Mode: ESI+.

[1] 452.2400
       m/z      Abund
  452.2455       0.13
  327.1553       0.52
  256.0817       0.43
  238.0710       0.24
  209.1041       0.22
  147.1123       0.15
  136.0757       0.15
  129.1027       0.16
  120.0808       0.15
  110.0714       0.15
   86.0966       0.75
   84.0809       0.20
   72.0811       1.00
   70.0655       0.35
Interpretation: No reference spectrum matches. Tentative formulas, best first: C22H34N3O7+ (100% of fragment height). By mass alone: 129.1027 C6H13N2O+, 86.0966 C5H12N+, 84.0809 C5H10N+, 72.0811 C4H10N+, 70.0655 C4H8N+. Often a marker: 86.0966 (leucine or isoleucine immonium), 84.0809 (lysine or pipecolate immonium), 70.0655 (proline immonium); isomers are possible. Eluted at 114 s.

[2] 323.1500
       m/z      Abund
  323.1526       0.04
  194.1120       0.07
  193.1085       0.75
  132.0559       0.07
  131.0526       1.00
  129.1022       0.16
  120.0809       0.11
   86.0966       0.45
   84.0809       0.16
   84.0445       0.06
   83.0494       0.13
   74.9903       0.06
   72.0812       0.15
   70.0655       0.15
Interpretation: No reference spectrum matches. No confident formula. By mass alone: 86.0966 C5H12N+, 84.0809 C5H10N+, 83.0494 C5H7O+, 72.0812 C4H10N+, 70.0655 C4H8N+. Often a marker: 86.0966 (leucine or isoleucine immonium), 84.0809 (lysine or pipecolate immonium), 70.0655 (proline immonium); isomers are possible. Eluted at 117 s.

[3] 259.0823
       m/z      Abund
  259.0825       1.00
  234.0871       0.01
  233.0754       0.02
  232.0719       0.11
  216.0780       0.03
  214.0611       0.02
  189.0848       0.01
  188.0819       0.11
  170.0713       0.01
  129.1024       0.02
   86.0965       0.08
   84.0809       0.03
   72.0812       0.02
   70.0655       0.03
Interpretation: Assigned ions: 232.0719 C11H10N3O3+, 216.0780 C11H10N3O2+, 214.0611 C11H8N3O2+, 188.0819 C10H10N3O+, 170.0713 C10H8N3+. C12H11N4O3+; most likely C12H10N4O3 as [M+H]+. No structure assigned. Likely class: Pteridines and derivatives. (p = 0.84). Eluted at 116 s.
Chance of each structure for C12H10N4O3 [M+H]+: 11-hydroxylumichrome, Cc1cc2nc3[nH]c(=O)[nH]c(=O)c3nc2cc1CO: 0.17; 8-methoxy-7-methyl-1H-benzo[g]pteridine-2,4-dione, COc1cc2nc3[nH]c(=O)[nH]c(=O)c3nc2cc1C: 0.04; 8-(hydroxymethyl)-7-methyl-1H-benzo[g]pteridine-2,4-dione, Cc1cc2nc3c(=O)[nH]c(=O)nc-3[nH]c2cc1CO (in silico): 0.03; something else: 0.76

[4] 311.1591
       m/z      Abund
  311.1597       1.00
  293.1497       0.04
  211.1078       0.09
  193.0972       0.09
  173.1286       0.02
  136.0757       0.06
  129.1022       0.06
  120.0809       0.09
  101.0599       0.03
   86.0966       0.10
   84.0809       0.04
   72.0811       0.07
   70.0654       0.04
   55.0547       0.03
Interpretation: Tentative composition C15H23N2O5+. This scan alone may not settle the call. (p = 0.78). Eluted at 114 s.

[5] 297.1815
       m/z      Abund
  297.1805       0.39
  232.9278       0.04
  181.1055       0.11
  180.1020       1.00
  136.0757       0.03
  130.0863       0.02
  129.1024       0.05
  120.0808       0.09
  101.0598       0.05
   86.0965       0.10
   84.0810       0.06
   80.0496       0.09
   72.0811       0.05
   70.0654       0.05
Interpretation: Tentative composition C15H25N2O4+. This scan alone may not settle the call. (p = 0.54). Eluted at 117 s.

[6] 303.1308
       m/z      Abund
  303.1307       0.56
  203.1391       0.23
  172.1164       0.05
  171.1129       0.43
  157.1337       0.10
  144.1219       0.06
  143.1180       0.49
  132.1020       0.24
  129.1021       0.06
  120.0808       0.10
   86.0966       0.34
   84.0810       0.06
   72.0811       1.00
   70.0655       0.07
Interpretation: Tentative composition C14H20N2NaO4+. Another ion of the same compound would help confirm this. (p = 0.53). Eluted at 113 s.

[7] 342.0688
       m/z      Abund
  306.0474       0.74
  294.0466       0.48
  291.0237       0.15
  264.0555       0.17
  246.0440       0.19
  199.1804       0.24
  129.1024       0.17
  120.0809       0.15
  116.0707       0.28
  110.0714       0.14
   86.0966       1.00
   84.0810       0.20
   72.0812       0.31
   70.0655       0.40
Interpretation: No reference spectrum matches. No confident formula. Mass differences fit 2 H2O to 306.0474. By mass alone: 116.0707 C5H10NO2+, 86.0966 C5H12N+, 84.0810 C5H10N+, 72.0812 C4H10N+, 70.0655 C4H8N+. Often a marker: 86.0966 (leucine or isoleucine immonium), 84.0810 (lysine or pipecolate immonium), 70.0655 (proline immonium); isomers are possible. Eluted at 116 s.

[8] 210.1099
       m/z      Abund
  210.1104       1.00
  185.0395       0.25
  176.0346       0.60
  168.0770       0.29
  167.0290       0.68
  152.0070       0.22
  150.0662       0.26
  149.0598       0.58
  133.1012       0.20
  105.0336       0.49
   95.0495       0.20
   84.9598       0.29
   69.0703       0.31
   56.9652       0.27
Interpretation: The ion is C9H17NNaO3+. Another ion of the same compound would help confirm this. Eluted at 115 s.

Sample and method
Species: Rattus norvegicus
Acquired on: Q Exactive
Preparation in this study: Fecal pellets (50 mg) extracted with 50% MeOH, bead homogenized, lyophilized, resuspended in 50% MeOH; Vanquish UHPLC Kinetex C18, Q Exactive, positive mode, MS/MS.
Material: feces
Data set: ONR RatStudy
Keywords: Sleep Deprivation
